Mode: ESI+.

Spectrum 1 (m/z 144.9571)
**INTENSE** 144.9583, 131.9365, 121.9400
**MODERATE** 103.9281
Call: Likely inorganic or metal-containing ion. (p = 0.80). Retention time: 9.3 min.

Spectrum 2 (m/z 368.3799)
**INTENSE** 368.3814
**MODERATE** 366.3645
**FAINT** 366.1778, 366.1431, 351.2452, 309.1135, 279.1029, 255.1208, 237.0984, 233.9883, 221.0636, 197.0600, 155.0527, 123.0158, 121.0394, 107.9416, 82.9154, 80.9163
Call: Unassigned. Retention time: 8.7 min.

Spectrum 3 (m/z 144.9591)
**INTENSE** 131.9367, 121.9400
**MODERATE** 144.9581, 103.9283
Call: Likely inorganic or metal-containing ion. (p = 0.80). Retention time: 9.3 min.

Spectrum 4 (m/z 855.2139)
**INTENSE** 855.2126 [C42H40NaO18+ precursor]
**MODERATE** 355.0616
**FAINT** 853.4249, 827.7186, 691.3036, 579.1346, 502.2710, 495.2887, 445.1083, 441.2043, 429.0934 [C23H18NaO7+], 395.2001, 372.0874, 371.0973 [C16H19O10+], 357.1389 [C13H25O11+], 356.0601, 281.0298 [C12H9O8+], 123.0176
Call: Best ion formula, uncertain: C42H40NaO18+. (p = 0.83). Retention time: 9.2 min.

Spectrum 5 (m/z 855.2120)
**INTENSE** 855.2138 [C42H40NaO18+ precursor]
**FAINT** 448.1149, 445.1136 [C22H21O10+], 374.0860 [C15H18O11+•], 373.0887 [C17H18NaO8+], 372.0945, 371.0887 [C21H16NaO5+], 359.0148, 357.0539, 356.0651 [C20H13NaO5+•], 355.0630 [C13H16NaO10+], 341.0085, 300.0504, 299.0512 [C14H12NaO6+], 297.0668, 281.0374, 268.9733, 223.0458 [C7H11O8+]
Call: Best ion formula, uncertain: C42H40NaO18+. A better scan would help confirm this. (p = 0.78). Retention time: 9.3 min.

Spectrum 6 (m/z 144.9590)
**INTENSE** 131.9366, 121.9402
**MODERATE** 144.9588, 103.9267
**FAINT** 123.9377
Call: Likely inorganic or metal-containing ion. (p = 0.80). Retention time: 8.8 min.

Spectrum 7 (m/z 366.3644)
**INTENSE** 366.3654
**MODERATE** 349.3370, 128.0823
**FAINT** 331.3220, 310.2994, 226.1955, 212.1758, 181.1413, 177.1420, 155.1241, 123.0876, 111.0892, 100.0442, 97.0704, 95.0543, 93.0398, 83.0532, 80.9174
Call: Neutral losses: NH3 to 349.3370, C4H8 to 310.2994. Retention time: 8.8 min.

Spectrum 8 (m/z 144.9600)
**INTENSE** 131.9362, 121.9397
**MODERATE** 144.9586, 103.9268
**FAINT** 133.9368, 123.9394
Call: Likely inorganic or metal-containing ion. (p = 0.80). Retention time: 9.0 min.

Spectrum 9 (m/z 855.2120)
**INTENSE** 855.2093 [C42H40NaO18+ precursor]
**FAINT** 852.2325, 851.6672, 447.1123, 446.1138, 445.1112, 432.0757, 374.0890, 373.0924 [C19H17O8+], 372.0902, 371.0917 [C23H15O5+], 359.0186, 357.0576 [C16H14NaO8+], 355.0606, 284.9970, 281.0381, 266.9814, 207.0172
Call: Best ion formula, uncertain: C42H40NaO18+. A better scan would help confirm this. (p = 0.78). Retention time: 9.3 min.

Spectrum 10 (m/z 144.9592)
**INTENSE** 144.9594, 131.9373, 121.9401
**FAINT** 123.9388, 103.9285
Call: Likely inorganic or metal-containing ion. (p = 0.80). Retention time: 8.9 min.

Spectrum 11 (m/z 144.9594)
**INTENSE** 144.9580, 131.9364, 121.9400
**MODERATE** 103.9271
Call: Likely inorganic or metal-containing ion. (p = 0.80). Retention time: 9.0 min.

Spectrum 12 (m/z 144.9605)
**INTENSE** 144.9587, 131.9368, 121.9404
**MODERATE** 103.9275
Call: Likely inorganic or metal-containing ion. (p = 0.80). Retention time: 9.2 min.

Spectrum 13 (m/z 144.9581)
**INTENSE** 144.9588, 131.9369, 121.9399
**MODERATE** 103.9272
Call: Likely inorganic or metal-containing ion. (p = 0.80). Retention time: 9.2 min.

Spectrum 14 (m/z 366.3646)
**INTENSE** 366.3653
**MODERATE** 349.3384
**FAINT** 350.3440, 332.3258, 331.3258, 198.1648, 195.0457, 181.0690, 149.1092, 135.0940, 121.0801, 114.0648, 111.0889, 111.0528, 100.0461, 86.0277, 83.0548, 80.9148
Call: Neutral losses: H2O + NH3 to 331.3258. Retention time: 8.8 min.

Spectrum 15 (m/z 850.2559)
**INTENSE** 445.1147 [C22H21O10+], 372.0914 [C15H18NO10+], 371.0943, 355.0623, 281.0398
**MODERATE** 850.2557 [C42H44NO18+ precursor], 519.1361 [C21H27O15+], 503.1004, 446.1155, 373.0895, 357.0638 [C21H11NO5+•], 356.0662, 299.0509, 297.0713, 266.9867 [C6H5NO11+•], 225.0300, 223.0455 [C7H11O8+], 207.0157 [C9H5NO5+•]
Call: Best ion formula, uncertain: C42H44NO18+. Another ion of the same compound would help confirm this. (p = 0.73). Retention time: 9.3 min.

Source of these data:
Acquired on: maXis
Sample: run type: blank
Title: 20200205 FecalKit LCMS Evaluation
Tags: fecal, swabs
